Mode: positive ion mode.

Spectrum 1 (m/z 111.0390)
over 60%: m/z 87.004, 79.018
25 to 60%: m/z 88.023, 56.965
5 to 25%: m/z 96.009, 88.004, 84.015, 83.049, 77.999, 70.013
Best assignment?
No annotation. RT = 1.1 min

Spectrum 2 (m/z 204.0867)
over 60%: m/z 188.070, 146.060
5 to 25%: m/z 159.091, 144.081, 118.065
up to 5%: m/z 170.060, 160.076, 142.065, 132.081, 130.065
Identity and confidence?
Composition C8H14NO5+; not identified further. A better scan would help confirm this. Some main peaks are unassigned, so the spectrum may be mixed. RT = 1.0 min

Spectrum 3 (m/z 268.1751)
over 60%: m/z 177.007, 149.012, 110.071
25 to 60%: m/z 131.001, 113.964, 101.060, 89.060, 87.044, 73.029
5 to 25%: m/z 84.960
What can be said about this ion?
Best ion formula, uncertain: C11H26NO6+. The call may need more than this one scan. RT = 1.0 min

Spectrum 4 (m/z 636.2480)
over 60%: m/z 310.128 [C15H20NO6+]
25 to 60%: m/z 292.117 [C15H18NO5+], 75.044 [C3H7O2+]
5 to 25%: m/z 472.182 [C21H30NO11+], 264.123 [C14H18NO4+], 178.086 [C10H12NO2+], 166.086 [C9H12NO2+], 132.081 [C9H10N+], 120.081 [C8H10N+], 85.028 [C4H5O2+]
What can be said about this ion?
C27H42NO16+; most likely C27H41NO16 as [M+H]+. No structure assigned. Class: Organooxygen compounds. (p = 0.87). RT = 1.0 min

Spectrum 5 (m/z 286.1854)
over 60%: m/z 87.044 [C4H7O2+]
5 to 25%: m/z 268.144, 267.142, 219.123 [C10H19O5+ (loss of CH9NO2)], 205.091, 133.086, 131.070 [C6H11O3+], 91.064, 90.063, 89.060 [C4H9O2+]
Annotation?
C11H28NO7+; most likely C11H24O7 as [M+NH4]+. No structure assigned. (p = 0.86). RT = 1.0 min.
Possible structures for C11H24O7 [M+NH4]+ (probability): COC(O)COCCOCCOCCOCCO (10%); not listed (90%)

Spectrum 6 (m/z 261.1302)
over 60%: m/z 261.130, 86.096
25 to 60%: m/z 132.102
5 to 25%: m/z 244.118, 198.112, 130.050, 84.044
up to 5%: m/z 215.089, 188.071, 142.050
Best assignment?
Small ions: 132.102 C6H14NO2+. RT = 1.0 min

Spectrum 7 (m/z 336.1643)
over 60%: m/z 317.120, 303.141, 300.143 [C14H22NO6+ (loss of 2 H2O)], 272.149 [C13H22NO5+ (loss of CH2O2 + H2O)]
25 to 60%: m/z 318.154 [C14H24NO7+ (loss of H2O)], 261.054, 240.123 [C12H18NO4+ (loss of C2H8O4)], 222.112 [C12H16NO3+], 194.117 [C11H16NO2+], 188.070 [C11H10NO2+]
Identity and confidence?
Best ion formula, uncertain: C14H26NO8+. (p = 0.83). RT = 1.0 min.
Possible structures for C14H25NO8 [M+H]+ (probability): Validoxylamine A, OCC1=CC(NC2CC(CO)C(O)C(O)C2O)C(O)C(O)C1O (21%); Acarviosin, COC1OC(C)C(NC2C=C(CO)C(O)C(O)C2O)C(O)C1O (9%); CC(=O)NC1C(O)CC(C(=O)O)(C(C)C)OC1C(O)C(O)CO (4%); not listed (66%)

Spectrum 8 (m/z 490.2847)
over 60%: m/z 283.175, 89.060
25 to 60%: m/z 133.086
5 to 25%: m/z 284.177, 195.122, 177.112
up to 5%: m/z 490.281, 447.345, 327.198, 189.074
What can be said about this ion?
Small ions: 89.060 C4H9O2+. Possible markers: 89.060 (polyethylene glycol unit). RT = 1.1 min

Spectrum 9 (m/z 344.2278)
over 60%: m/z 89.060 [C4H9O2+], 87.044 [C4H7O2+]
25 to 60%: m/z 283.175 [C12H27O7+ (loss of C2H7NO)], 175.096 [C8H15O4+], 133.086
5 to 25%: m/z 327.200 [C14H31O8+ (loss of NH3)], 263.148 [C12H23O6+ (loss of C2H11NO2)], 177.112 [C8H17O4+], 131.070 [C6H11O3+], 103.039 [C4H7O3+]
What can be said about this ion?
[M+NH4]+ of C14H30O8; best candidate, uncertain: heptaethylene glycol, OCCOCCOCCOCCOCCOCCOCCO. Class: Organooxygen compounds. (p = 0.60). RT = 1.0 min.
Possible structures for C14H30O8 [M+NH4]+ (probability): heptaethylene glycol, OCCOCCOCCOCCOCCOCCOCCO (60%); not listed (40%)

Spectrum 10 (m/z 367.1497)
over 60%: m/z 321.122 [C16H19NO6+•]
25 to 60%: m/z 277.095 [C14H15NO5+•], 229.097 [C13H13N2O2+], 188.070 [C11H10NO2+]
5 to 25%: m/z 349.139 [C17H21N2O6+ (loss of H2O)], 332.112 [C17H18NO6+ (loss of H2O + NH3)], 233.070, 207.054, 146.060 [C9H8NO+], 144.081 [C10H10N+]
What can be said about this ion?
[M+H]+ of C17H22N2O7; probably 1-beta-D-Glucopyranosyl-L-tryptophan, NC(Cc1cn(C2OC(CO)C(O)C(O)C2O)c2ccccc12)C(=O)O or a near isomer. (p = 0.77). RT = 1.0 min.
Possible structures for C17H22N2O7 [M+H]+ (probability): 1-beta-D-Glucopyranosyl-L-tryptophan, NC(Cc1cn(C2OC(CO)C(O)C(O)C2O)c2ccccc12)C(=O)O (33%); Tryptophan 2-C-mannoside, NC(Cc1c(C2OC(CO)C(O)C(O)C2O)[nH]c2ccccc12)C(=O)O (6%); O=C(O)C1Cc2c([nH]c3ccccc23)C(C(O)C(O)C(O)C(O)CO)N1 (4%); not listed (57%)

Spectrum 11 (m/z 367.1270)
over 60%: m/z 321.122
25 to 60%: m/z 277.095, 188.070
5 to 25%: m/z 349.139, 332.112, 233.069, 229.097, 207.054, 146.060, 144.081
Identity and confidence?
Best ion formula, uncertain: C20H19N2O5+. RT = 1.0 min

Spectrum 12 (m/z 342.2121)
over 60%: m/z 103.039 [C4H7O3+], 89.060 [C4H9O2+]
25 to 60%: m/z 133.086, 121.065 [C8H9O+], 87.044 [C4H7O2+]
5 to 25%: m/z 324.143, 306.133, 297.153 [C12H25O8+ (loss of C2H7N)], 147.065 [C6H11O4+], 131.070 [C6H11O3+]
What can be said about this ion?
Tentatively CCOC(=O)COCCOCCOCCOCCOCCO or a related isomer (C14H28O8, [M+NH4]+). (p = 0.50). RT = 1.1 min.
Possible structures for C14H28O8 [M+NH4]+ (probability): CCOC(=O)COCCOCCOCCOCCOCCO (42%); not listed (58%)

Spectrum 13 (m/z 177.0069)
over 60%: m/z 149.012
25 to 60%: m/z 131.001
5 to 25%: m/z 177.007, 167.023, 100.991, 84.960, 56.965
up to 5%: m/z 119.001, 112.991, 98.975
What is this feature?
Probably not a sample metabolite as such: calcium adduct ion, CaC4H9O5+. (p = 0.97). RT = 1.0 min

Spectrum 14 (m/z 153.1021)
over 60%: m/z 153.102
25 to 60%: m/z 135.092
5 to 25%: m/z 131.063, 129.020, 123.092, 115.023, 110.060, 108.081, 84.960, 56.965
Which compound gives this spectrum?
Composition C8H13N2O+; not identified further. A better scan would help confirm this. RT = 1.0 min

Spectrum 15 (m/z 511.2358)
over 60%: m/z 511.236 [C20H40NaO13+ (precursor)]
25 to 60%: m/z 349.183 [C14H30NaO8+]
up to 5%: m/z 350.186, 229.155, 116.071, 86.097
What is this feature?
C20H40NaO13+; most likely C20H40O13 as [M+Na]+. No structure assigned. Class: Organooxygen compounds. Another ion of the same compound would help confirm this. (p = 0.90). RT = 1.0 min

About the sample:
Source: Homo sapiens
MS platform: Q Exactive
Study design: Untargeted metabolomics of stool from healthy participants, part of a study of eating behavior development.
Material: stool
Extract: ethanol-water (9:1)
Method: C18 RP-UHPLC, Q Exactive, positive mode
Clinical group: healthy
Study: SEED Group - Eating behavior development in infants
